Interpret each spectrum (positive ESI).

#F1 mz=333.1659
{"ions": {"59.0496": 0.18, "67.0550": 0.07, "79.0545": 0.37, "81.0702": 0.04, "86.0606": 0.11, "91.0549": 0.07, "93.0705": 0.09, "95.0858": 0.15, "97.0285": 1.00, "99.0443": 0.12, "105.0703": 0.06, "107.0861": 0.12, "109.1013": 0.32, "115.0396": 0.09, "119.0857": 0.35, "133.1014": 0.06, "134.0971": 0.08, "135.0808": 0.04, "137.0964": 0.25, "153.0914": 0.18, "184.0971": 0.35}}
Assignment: Ion formula probably C17H26NaO5+. Another ion of the same compound would help confirm this. RT = 3.3 min.
Annotated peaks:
59.0496 C3H7O+
67.0550 C5H7+
79.0545 C6H7+
81.0702 C6H9+
91.0549 C7H7+
93.0705 C7H9+
95.0858 C7H11+
97.0285 C5H5O2+
99.0443 C5H7O2+
105.0703 C8H9+
107.0861 C8H11+
109.1013 C8H13+
115.0396 C5H7O3+
119.0857 C9H11+
133.1014 C10H13+
135.0808 C9H11O+
137.0964 C9H13O+
153.0914 C9H13O2+

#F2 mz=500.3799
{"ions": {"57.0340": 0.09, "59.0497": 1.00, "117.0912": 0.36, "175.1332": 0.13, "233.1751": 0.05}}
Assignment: [M+NH4]+ of C24H50O9, probably PPG (8), CC(O)COC(C)COC(C)COC(C)COC(C)COC(C)COC(C)COC(C)CO. Likely class: Organooxygen compounds. RT = 3.2 min.
Ranked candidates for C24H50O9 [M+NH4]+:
PPG (8), CC(O)COC(C)COC(C)COC(C)COC(C)COC(C)COC(C)COC(C)CO (72%)
CC(O)COC(C)COC(C)COC(C)COCC(C)OCC(C)OCC(C)OCC(C)O (6%)
not listed (22%)
Annotated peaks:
57.0340 C3H5O+
59.0497 C3H7O+
117.0912 C6H13O2+
175.1332 C9H19O3+
233.1751 C12H25O4+

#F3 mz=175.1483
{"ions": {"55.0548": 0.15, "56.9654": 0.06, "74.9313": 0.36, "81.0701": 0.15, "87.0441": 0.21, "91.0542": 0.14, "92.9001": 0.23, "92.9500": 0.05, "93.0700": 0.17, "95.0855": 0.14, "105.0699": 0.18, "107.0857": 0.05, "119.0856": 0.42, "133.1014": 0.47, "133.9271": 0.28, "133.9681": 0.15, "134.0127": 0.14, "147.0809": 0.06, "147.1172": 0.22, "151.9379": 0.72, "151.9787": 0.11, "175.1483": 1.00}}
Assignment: Ion formula probably C13H19+. May be an in-source fragment. RT = 3.3 min

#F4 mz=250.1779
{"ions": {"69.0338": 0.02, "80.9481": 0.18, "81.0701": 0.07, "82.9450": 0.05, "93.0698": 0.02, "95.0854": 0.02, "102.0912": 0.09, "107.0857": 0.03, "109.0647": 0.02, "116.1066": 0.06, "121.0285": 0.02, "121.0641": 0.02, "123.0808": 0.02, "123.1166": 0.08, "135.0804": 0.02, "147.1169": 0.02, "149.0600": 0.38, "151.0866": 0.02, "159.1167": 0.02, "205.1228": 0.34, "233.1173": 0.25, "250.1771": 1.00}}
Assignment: The ion is C13H25NNaO2+. Another ion of the same compound would help confirm this. Some main peaks are unassigned, so the spectrum may be mixed. RT = 3.2 min

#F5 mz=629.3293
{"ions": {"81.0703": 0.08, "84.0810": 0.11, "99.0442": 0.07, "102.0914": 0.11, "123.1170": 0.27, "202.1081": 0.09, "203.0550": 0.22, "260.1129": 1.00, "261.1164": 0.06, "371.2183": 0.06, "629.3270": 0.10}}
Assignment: Ion formula probably C30H49N2O12+. RT = 3.2 min.
Annotated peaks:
81.0703 C6H9+
84.0810 C5H10N+
99.0442 C5H7O2+
102.0914 C5H12NO+
123.1170 C9H15+
202.1081 C9H16NO4+
203.0550 C8H11O6+
260.1129 C11H18NO6+
371.2183 C18H31N2O6+
629.3270 C30H49N2O12+ precursor

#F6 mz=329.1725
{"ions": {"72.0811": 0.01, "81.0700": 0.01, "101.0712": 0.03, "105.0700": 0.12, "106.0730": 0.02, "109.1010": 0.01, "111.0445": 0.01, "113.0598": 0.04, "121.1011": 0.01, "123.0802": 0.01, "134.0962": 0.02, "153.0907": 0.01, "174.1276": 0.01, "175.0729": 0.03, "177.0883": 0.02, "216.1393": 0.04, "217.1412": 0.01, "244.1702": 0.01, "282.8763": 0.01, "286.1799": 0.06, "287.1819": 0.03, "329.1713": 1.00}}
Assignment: Ion formula probably C18H26NaO4+. This scan alone may not settle the call. RT = 3.2 min.
Annotated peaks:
81.0700 C6H9+
105.0700 C8H9+
109.1010 C8H13+
111.0445 C6H7O2+
113.0598 C6H9O2+
121.1011 C9H13+
123.0802 C8H11O+
153.0907 C9H13O2+
175.0729 C9H12NaO2+
177.0883 C9H14NaO2+
329.1713 C18H26NaO4+ precursor

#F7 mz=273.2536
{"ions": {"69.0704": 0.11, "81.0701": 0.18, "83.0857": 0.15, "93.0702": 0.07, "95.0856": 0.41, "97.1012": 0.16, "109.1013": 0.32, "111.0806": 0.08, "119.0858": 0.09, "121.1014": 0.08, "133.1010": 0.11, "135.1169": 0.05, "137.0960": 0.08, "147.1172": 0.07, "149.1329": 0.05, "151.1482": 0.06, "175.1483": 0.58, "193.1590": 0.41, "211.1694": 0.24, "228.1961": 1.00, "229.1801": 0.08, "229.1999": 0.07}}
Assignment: Formula candidates: C15H33N2O2+ (score 0.12, explains 68%). Losses from the precursor: C2H7N to 228.1961. Low-mass fragments fit 151.1482 C11H19+, 109.1013 C8H13+, 97.1012 C7H13+, 95.0856 C7H11+, 83.0857 C6H11+, 81.0701 C6H9+, 69.0704 C5H9+. RT = 3.2 min

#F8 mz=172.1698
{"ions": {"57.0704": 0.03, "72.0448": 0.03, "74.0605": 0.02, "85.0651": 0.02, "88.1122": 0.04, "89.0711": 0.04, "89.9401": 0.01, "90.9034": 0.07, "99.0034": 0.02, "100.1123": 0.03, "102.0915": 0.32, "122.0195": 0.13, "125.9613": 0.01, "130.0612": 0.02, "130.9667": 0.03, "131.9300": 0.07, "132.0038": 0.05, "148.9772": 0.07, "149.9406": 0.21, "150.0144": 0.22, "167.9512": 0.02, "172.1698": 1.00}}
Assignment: C10H22NO+; most likely C10H21NO as [M+H]+. No structure assigned. RT = 3.2 min

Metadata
Source given for the study: environmental samples
MS platform: Q Exactive
Preparation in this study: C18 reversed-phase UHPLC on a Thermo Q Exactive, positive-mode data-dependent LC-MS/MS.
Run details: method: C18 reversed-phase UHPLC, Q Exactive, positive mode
Study: EMP 500 Metabolomics
Keywords: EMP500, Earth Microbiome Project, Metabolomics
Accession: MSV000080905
